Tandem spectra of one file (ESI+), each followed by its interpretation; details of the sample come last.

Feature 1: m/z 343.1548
pic 163.0756 / 100 = C10H11O2+
pic 105.0337 / 58 = C7H5O+
pic 164.0791 / 12
pic 89.0599 / 4
-> [M+H]+ of C20H22O5; best candidate, uncertain: Di(propylene glycol) dibenzoate, CC(COCC(C)OC(=O)c1ccccc1)OC(=O)c1ccccc1. Class: Benzene and substituted derivatives. Confidence 0.60. Elutes at 6.6 min.
Structure candidates for C20H22O5 [M+H]+, most likely first: Di(propylene glycol) dibenzoate, CC(COCC(C)OC(=O)c1ccccc1)OC(=O)c1ccccc1 (60%) | 2-(2-benzoyloxypropoxy)propyl benzoate, CC(COC(=O)c1ccccc1)OCC(C)OC(=O)c1ccccc1 (11%) | 3-(3-benzoyloxypropoxy)propyl benzoate, O=C(OCCCOCCCOC(=O)c1ccccc1)c1ccccc1 (10%) | 2-(1-benzoyloxypropan-2-yloxy)propyl benzoate, CC(COC(=O)c1ccccc1)OC(C)COC(=O)c1ccccc1 (9%) | something else (10%)

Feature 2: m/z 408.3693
pic 89.0599 / 100
pic 195.1230 / 98 = C8H19O5+
pic 133.0862 / 53
pic 83.0858 / 13 = C6H11+
pic 107.0703 / 11 = C4H11O3+
pic 196.1262 / 10
pic 151.0968 / 10 = C6H15O4+
pic 177.1124 / 8
pic 57.0704 / 8 = C4H9+
pic 69.0703 / 7 = C5H9+
pic 71.0859 / 6 = C5H11+
pic 149.0236 / 6
pic 169.0263 / 5
pic 90.0631 / 5
pic 85.1015 / 5 = C6H13+
pic 408.3639 / 4
-> [M+NH4]+ of C22H46O5; a weak lead is 2-[2-[2-(2-tetradecoxyethoxy)ethoxy]ethoxy]ethanol, CCCCCCCCCCCCCCOCCOCCOCCOCCO or something close to it. Class: Organooxygen compounds. Confidence 0.62. Elutes at 6.6 min.
Structure candidates for C22H46O5 [M+NH4]+, most likely first: 2-[2-[2-(2-tetradecoxyethoxy)ethoxy]ethoxy]ethanol, CCCCCCCCCCCCCCOCCOCCOCCOCCO (62%) | something else (38%)

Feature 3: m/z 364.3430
pic 151.0968 / 100 = C6H15O4+
pic 89.0599 / 89
pic 133.0862 / 14
pic 73.0288 / 7 = C3H5O2+
pic 71.0860 / 6 = C5H11+
pic 90.9769 / 6
pic 152.1002 / 6
-> [M+NH4]+ of C20H42O4; a weak lead is 2-[2-(2-tetradecoxyethoxy)ethoxy]ethanol, CCCCCCCCCCCCCCOCCOCCOCCO or something close to it. Class: Organooxygen compounds. Confidence 0.51. Elutes at 6.6 min.
Structure candidates for C20H42O4 [M+NH4]+, most likely first: 2-[2-(2-tetradecoxyethoxy)ethoxy]ethanol, CCCCCCCCCCCCCCOCCOCCOCCO (51%) | 2-[2-(2-tetradecan-2-yloxyethoxy)ethoxy]ethanol, CCCCCCCCCCCCC(C)OCCOCCOCCO (5%) | something else (44%)

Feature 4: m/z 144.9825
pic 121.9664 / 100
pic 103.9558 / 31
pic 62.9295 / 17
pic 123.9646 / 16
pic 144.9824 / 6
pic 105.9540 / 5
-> Reads as inorganic or metal-containing ion. Confidence 0.80. Elutes at 6.7 min.

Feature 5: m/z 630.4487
pic 104.1072 / 100 = C5H14NO+
pic 89.0599 / 29
pic 59.0497 / 23 = C3H7O+
pic 86.0966 / 13 = C5H12N+
pic 133.0863 / 12
pic 173.1325 / 9 = C13H17+
pic 600.4810 / 8
pic 210.2162 / 8
pic 103.0756 / 8 = C5H11O2+
pic 212.0500 / 7
pic 553.7661 / 7
pic 397.6925 / 7
pic 312.3541 / 7
pic 148.0982 / 6
pic 311.8776 / 6
pic 147.1016 / 6 = C7H15O3+
pic 126.8392 / 6
pic 73.0289 / 6 = C3H5O2+
-> Tentatively the lipid LPC 24:0 (C32H66NO7P, [M+Na]+). Another ion of the same compound would help confirm this. Confidence 0.54. Elutes at 6.7 min.

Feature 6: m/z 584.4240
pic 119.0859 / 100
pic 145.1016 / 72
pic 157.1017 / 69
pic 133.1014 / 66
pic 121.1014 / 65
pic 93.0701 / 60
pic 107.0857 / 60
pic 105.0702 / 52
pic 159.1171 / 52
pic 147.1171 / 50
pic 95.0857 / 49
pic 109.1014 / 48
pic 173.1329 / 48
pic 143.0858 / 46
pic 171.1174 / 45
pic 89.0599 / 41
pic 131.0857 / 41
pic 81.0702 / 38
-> By mass alone: 173.1329 C13H17+, 171.1174 C13H15+, 159.1171 C12H15+, 157.1017 C12H13+, 147.1171 C11H15+, 145.1016 C11H13+, 143.0858 C11H11+, 133.1014 C10H13+, 131.0857 C10H11+, 121.1014 C9H13+, 119.0859 C9H11+, 109.1014 C8H13+, 107.0857 C8H11+, 105.0702 C8H9+, 95.0857 C7H11+, 93.0701 C7H9+, 89.0599 C4H9O2+, 81.0702 C6H9+. No formula scored well. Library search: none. Elutes at 6.7 min.

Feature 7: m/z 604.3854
pic 177.1278 / 100 = C12H17O+ (piece *Cc1cc(C)c(O)c(C(C)(C)C)c1)
pic 207.1019 / 58 = C12H15O3+
pic 263.1647 / 55 = C16H23O3+ (piece *CCOC(=O)CCc1cc(C)c(O)c(C(C)(C)C)c1)
pic 87.0443 / 45 = C4H7O2+
pic 121.0650 / 17 = C8H9O+
pic 163.0756 / 13 = C10H11O2+
pic 178.1311 / 10
pic 184.0737 / 9
pic 59.0497 / 9 = C3H7O+
pic 81.0702 / 8 = C6H9+
pic 208.1049 / 8
pic 264.1684 / 7
pic 89.0599 / 6
pic 109.1013 / 4 = C8H13+
-> [M+NH4]+ of C34H50O8, probably Cc1cc(CCC(=O)OCCOCCOCCOC(=O)CCc2cc(C)c(O)c(C(C)(C)C)c2)cc(C(C)(C)C)c1O. Confidence 0.84. Elutes at 6.7 min.
Structure candidates for C34H50O8 [M+NH4]+, most likely first: Cc1cc(CCC(=O)OCCOCCOCCOC(=O)CCc2cc(C)c(O)c(C(C)(C)C)c2)cc(C(C)(C)C)c1O (84%) | something else (16%)

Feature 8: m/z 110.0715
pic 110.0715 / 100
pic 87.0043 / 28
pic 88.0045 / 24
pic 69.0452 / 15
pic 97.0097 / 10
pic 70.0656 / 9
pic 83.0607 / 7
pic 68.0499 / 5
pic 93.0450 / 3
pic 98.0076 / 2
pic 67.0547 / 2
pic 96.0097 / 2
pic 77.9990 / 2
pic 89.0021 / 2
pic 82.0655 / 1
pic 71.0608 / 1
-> Ion formula C5H8N3+; adduct and structure open. A better scan would help confirm this. Elutes at 6.7 min.

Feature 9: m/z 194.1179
pic 194.1179 / 100 = C11H16NO2+ (precursor)
pic 135.1171 / 84 = C10H15+ (loss of CHNO2)
pic 135.0443 / 54 = C8H7O2+ (loss of C3H9N)
pic 89.0599 / 25
pic 58.0657 / 18 = C3H8N+
pic 93.0700 / 13 = C7H9+
pic 60.0450 / 12 = C2H6NO+
pic 107.0857 / 10 = C8H11+ (loss of C3H5NO2)
pic 136.1202 / 10
pic 133.0864 / 8
pic 136.0477 / 5
-> Ion formula probably C11H16NO2+. Confidence 0.80. Elutes at 6.8 min.
Structure candidates, most likely first: (3-carboxyphenyl)methyl-trimethylazanium, C[N+](C)(C)Cc1cccc(C(=O)O)c1 as [M]+ (30%) | (4-carboxyphenyl)methyl-trimethylazanium, C[N+](C)(C)Cc1ccc(C(=O)O)cc1 as [M]+ (17%) | 1,3-Benzodioxolylbutanamine, CCC(N)Cc1ccc2c(c1)OCO2 as [M+H]+ (7%) | something else (46%)

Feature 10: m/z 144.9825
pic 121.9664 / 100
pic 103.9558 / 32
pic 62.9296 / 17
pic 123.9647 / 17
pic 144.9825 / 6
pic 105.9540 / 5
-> Reads as inorganic or metal-containing ion. Confidence 0.80. Elutes at 6.8 min.

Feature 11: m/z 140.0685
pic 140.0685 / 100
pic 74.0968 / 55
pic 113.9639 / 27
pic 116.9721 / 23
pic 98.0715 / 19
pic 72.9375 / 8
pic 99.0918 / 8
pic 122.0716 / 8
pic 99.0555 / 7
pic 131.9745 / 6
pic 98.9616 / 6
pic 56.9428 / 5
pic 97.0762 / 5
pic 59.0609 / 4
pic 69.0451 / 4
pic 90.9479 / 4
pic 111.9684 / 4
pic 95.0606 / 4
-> By mass alone: 99.0555 C4H7N2O+, 98.0715 C4H8N3+, 95.0606 C5H7N2+, 69.0451 C3H5N2+, 59.0609 C2H7N2+. No formula scored well. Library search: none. Elutes at 6.8 min.

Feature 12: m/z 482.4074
pic 89.0599 / 100
pic 133.0861 / 56
pic 283.1755 / 38 = C12H27O7+
pic 57.0704 / 8 = C4H9+
pic 109.1014 / 8 = C8H13+
pic 134.0891 / 6
pic 284.1792 / 6
pic 69.0703 / 6 = C5H9+
pic 171.8404 / 5
pic 177.1127 / 5
pic 394.9743 / 5
pic 81.0702 / 5 = C6H9+
pic 234.8199 / 4
-> Likely formula C25H52O7 ([M+NH4]+, ion C25H56NO7+). Class: Organooxygen compounds. Confidence 0.89. Elutes at 6.9 min.
Structure candidates for C25H52O7 [M+NH4]+, most likely first: CCCCCCCCCCCCCOCCOCCOCCOCCOCCOCCO (28%) | CCCCCCCCCCCC(C)OCCOCCOCCOCCOCCOCCO (in silico) (6%) | something else (66%)

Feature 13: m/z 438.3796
pic 89.0599 / 100
pic 133.0862 / 64
pic 239.1492 / 47 = C10H23O6+
pic 165.0913 / 9 = C10H13O2+
pic 240.1531 / 6
pic 109.1015 / 5 = C8H13+
pic 95.0857 / 5 = C7H11+
pic 90.0631 / 5
pic 57.0704 / 5 = C4H9+
-> Likely formula C23H48O6 ([M+NH4]+, ion C23H52NO6+). Confidence 0.88. Elutes at 6.9 min.
Structure candidates for C23H48O6 [M+NH4]+, most likely first: 2-[2-[2-[2-(2-tridecoxyethoxy)ethoxy]ethoxy]ethoxy]ethanol, CCCCCCCCCCCCCOCCOCCOCCOCCOCCO (13%) | CCCCCCCCCCCC(C)OCCOCCOCCOCCOCCO (in silico) (8%) | CCCCCCCC(CCCCC)OCCOCCOCCOCCOCCO (3%) | something else (76%)

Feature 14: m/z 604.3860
pic 177.1276 / 100 = C12H17O+ (piece *Cc1cc(C)c(O)c(C(C)(C)C)c1)
pic 207.1020 / 55 = C12H15O3+
pic 263.1646 / 44 = C16H23O3+ (piece *CCOC(=O)CCc1cc(C)c(O)c(C(C)(C)C)c1)
pic 87.0442 / 43 = C4H7O2+
pic 121.0649 / 22 = C8H9O+
pic 163.0758 / 14 = C10H11O2+
pic 178.1308 / 10
pic 264.1681 / 9
pic 219.1387 / 7 = C14H19O2+ (piece *C(=O)CCc1cc(C)c(O)c(C(C)(C)C)c1)
pic 208.1050 / 6
pic 59.0497 / 4 = C3H7O+
pic 138.0554 / 4
-> [M+NH4]+ of C34H50O8, probably Cc1cc(CCC(=O)OCCOCCOCCOC(=O)CCc2cc(C)c(O)c(C(C)(C)C)c2)cc(C(C)(C)C)c1O. Confidence 0.85. Elutes at 7.0 min.
Structure candidates for C34H50O8 [M+NH4]+, most likely first: Cc1cc(CCC(=O)OCCOCCOCCOC(=O)CCc2cc(C)c(O)c(C(C)(C)C)c2)cc(C(C)(C)C)c1O (85%) | something else (15%)

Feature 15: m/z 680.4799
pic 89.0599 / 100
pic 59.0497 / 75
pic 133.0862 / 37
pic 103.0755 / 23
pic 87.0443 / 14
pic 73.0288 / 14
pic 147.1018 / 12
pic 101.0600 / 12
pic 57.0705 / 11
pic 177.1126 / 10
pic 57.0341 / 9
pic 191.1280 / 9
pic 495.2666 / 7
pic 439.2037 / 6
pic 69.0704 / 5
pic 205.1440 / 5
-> Ion formula probably C42H67NO4P+. A better scan would help confirm this. Elutes at 7.0 min.

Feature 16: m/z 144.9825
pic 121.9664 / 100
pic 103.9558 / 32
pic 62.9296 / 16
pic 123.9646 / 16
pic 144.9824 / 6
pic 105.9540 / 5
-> Reads as inorganic or metal-containing ion. Confidence 0.80. Elutes at 7.0 min.

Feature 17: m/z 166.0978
pic 124.0872 / 100 = C6H10N3+ (loss of C2H2O)
pic 166.0978 / 25 = C8H12N3O+ (precursor)
pic 125.0824 / 20
pic 83.0607 / 10 = C4H7N2+ (loss of C4H5NO)
pic 59.0609 / 9 = C2H7N2+
pic 125.0713 / 9 = C6H9N2O+ (loss of C2H3N)
pic 125.0902 / 6
pic 148.0871 / 6 = C8H10N3+ (loss of H2O)
pic 109.0763 / 6 = C6H9N2+ (loss of C2H3NO)
pic 107.0493 / 6 = C7H7O+ (loss of CH5N3)
pic 150.1029 / 5
pic 83.0243 / 5 = C3H3N2O+ (loss of C5H9N)
pic 107.0606 / 5 = C6H7N2+ (loss of C2H5NO)
pic 122.0716 / 5 = C6H8N3+ (loss of C2H4O)
-> Likely formula C8H11N3O ([M+H]+, ion C8H12N3O+). Confidence 0.89. Elutes at 7.0 min.
Structure candidates for C8H11N3O [M+H]+, most likely first: N-(2,5-dimethylpyrimidin-4-yl)acetamide, CC(=O)Nc1nc(C)ncc1C (in silico) (9%) | CC(=O)Nc1cnc(C)nc1C (in silico) (4%) | CC(=O)Nc1nc(C)cnc1C (in silico) (4%) | something else (83%)

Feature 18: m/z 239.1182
pic 239.1181 / 100 = C15H15N2O+ (precursor)
pic 146.0603 / 28 = C9H8NO+ (loss of C6H7N)
pic 147.0682 / 23 = C9H9NO+•
pic 90.9768 / 20
pic 89.0599 / 18
pic 123.0806 / 9 = C8H11O+
pic 100.1121 / 8
pic 133.0862 / 8
pic 135.1168 / 7
pic 105.0336 / 7 = C7H5O+
pic 163.0756 / 6
pic 198.0915 / 6 = C13H12NO+ (loss of C2H3N)
pic 118.0653 / 6 = C8H8N+
pic 160.0759 / 5 = C10H10NO+ (loss of C5H5N)
pic 73.0287 / 5
pic 195.1231 / 4
pic 93.0702 / 4 = C7H9+
pic 225.1022 / 4 = C14H13N2O+ (loss of CH2)
-> Ion formula probably C15H15N2O+. A better scan would help confirm this. Confidence 0.83. Elutes at 7.0 min.

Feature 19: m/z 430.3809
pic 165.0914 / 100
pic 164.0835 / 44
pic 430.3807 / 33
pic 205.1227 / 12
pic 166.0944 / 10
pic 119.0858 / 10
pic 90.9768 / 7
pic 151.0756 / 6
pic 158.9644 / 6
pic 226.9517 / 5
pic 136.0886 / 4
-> By mass alone: 165.0914 C10H13O2+, 151.0756 C9H11O2+, 119.0858 C9H11+. No formula scored well. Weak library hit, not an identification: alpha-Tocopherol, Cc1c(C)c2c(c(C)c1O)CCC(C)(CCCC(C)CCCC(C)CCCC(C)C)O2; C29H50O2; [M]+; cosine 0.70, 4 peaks. Elutes at 7.1 min.

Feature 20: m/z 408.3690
pic 195.1231 / 100 = C8H19O5+
pic 89.0599 / 90
pic 133.0862 / 43
pic 196.1263 / 8
pic 107.0705 / 7 = C4H11O3+
pic 109.1014 / 7 = C8H13+
pic 81.0703 / 6 = C6H9+
pic 91.8934 / 6
pic 151.0965 / 6 = C6H15O4+
pic 90.9768 / 5
pic 263.2006 / 5
pic 135.1165 / 5 = C10H15+
pic 90.0632 / 5
pic 57.0705 / 5 = C4H9+
pic 95.0857 / 5 = C7H11+
pic 69.0704 / 4 = C5H9+
pic 151.1226 / 4
pic 232.8831 / 4
-> [M+NH4]+ of C22H46O5; a weak lead is 2-[2-[2-(2-tetradecoxyethoxy)ethoxy]ethoxy]ethanol, CCCCCCCCCCCCCCOCCOCCOCCOCCO or something close to it. Class: Organooxygen compounds. Confidence 0.61. Elutes at 7.1 min.
Structure candidates for C22H46O5 [M+NH4]+, most likely first: 2-[2-[2-(2-tetradecoxyethoxy)ethoxy]ethoxy]ethanol, CCCCCCCCCCCCCCOCCOCCOCCOCCO (61%) | something else (39%)

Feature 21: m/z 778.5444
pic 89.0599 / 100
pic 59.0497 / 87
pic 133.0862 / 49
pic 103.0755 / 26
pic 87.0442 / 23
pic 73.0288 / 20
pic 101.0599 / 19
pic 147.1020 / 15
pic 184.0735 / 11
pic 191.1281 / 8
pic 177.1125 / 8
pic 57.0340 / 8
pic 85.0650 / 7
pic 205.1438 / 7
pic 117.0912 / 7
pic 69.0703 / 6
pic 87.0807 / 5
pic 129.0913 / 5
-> By mass alone: 147.1020 C7H15O3+, 133.0862 C6H13O3+, 129.0913 C7H13O2+, 117.0912 C6H13O2+, 103.0755 C5H11O2+, 101.0599 C5H9O2+, 89.0599 C4H9O2+, 87.0807 C5H11O+, 87.0442 C4H7O2+, 85.0650 C5H9O+, 73.0288 C3H5O2+, 69.0703 C5H9+, 59.0497 C3H7O+, 57.0340 C3H5O+. No formula scored well. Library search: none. Elutes at 7.1 min.

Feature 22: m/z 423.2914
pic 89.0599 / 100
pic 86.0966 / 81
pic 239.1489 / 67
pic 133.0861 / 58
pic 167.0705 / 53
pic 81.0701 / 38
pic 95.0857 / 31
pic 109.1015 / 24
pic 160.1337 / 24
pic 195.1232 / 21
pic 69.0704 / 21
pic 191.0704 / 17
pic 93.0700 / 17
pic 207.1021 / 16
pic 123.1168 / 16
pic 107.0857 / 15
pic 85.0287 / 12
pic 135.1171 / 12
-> By mass alone: 160.1337 C8H18NO2+, 135.1171 C10H15+, 133.0861 C6H13O3+, 123.1168 C9H15+, 109.1015 C8H13+, 107.0857 C8H11+, 95.0857 C7H11+, 93.0700 C7H9+, 89.0599 C4H9O2+, 86.0966 C5H12N+, 85.0287 C4H5O2+, 81.0701 C6H9+, 69.0704 C5H9+. No formula scored well. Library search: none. Elutes at 7.1 min.

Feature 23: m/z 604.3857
pic 177.1277 / 100 = C12H17O+ (piece *Cc1cc(C)c(O)c(C(C)(C)C)c1)
pic 263.1647 / 64 = C16H23O3+ (piece *CCOC(=O)CCc1cc(C)c(O)c(C(C)(C)C)c1)
pic 207.1019 / 53 = C12H15O3+
pic 87.0443 / 44 = C4H7O2+
pic 121.0650 / 16 = C8H9O+
pic 178.1311 / 13
pic 163.0753 / 12 = C10H11O2+
pic 264.1678 / 10
pic 208.1051 / 6
-> [M+NH4]+ of C34H50O8, probably Cc1cc(CCC(=O)OCCOCCOCCOC(=O)CCc2cc(C)c(O)c(C(C)(C)C)c2)cc(C(C)(C)C)c1O. Class: Benzene and substituted derivatives. Confidence 0.85. Elutes at 7.1 min.
Structure candidates for C34H50O8 [M+NH4]+, most likely first: Cc1cc(CCC(=O)OCCOCCOCCOC(=O)CCc2cc(C)c(O)c(C(C)(C)C)c2)cc(C(C)(C)C)c1O (85%) | something else (15%)

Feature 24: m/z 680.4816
pic 89.0599 / 100
pic 57.0705 / 84 = C4H9+
pic 59.0497 / 83 = C3H7O+
pic 439.2041 / 75 = C26H32O4P+
pic 495.2664 / 74 = C30H40O4P+
pic 383.1416 / 66 = C22H24O4P+
pic 327.0785 / 39 = C18H16O4P+
pic 133.0862 / 31
pic 496.2704 / 29
pic 551.3306 / 29 = C34H48O4P+
pic 607.3917 / 23 = C38H56O4P+ (loss of C4H11N)
pic 147.1019 / 21
pic 103.0755 / 20
pic 147.1171 / 15 = C11H15+
pic 73.0288 / 14
pic 440.2084 / 14
pic 608.3945 / 13
pic 384.1440 / 12
-> Ion formula C42H67NO4P+; adduct and structure open. Class: Organic phosphoric acids and derivatives. Confidence 0.96. Elutes at 7.2 min.

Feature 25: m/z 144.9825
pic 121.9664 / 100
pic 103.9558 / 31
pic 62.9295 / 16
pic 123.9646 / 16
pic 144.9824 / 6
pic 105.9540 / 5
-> Reads as inorganic or metal-containing ion. Confidence 0.80. Elutes at 7.2 min.

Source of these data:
Organism: Mus musculus
Acquired on: Q Exactive
Preparation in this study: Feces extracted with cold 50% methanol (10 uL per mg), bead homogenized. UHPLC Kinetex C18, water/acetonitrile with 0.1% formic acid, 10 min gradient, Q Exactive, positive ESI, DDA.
Method: C18 positive mode DDA Q Exactive
Material: feces
Title: Maternal Infant Mouse Antibiotics
Keywords: antibiotics, milk
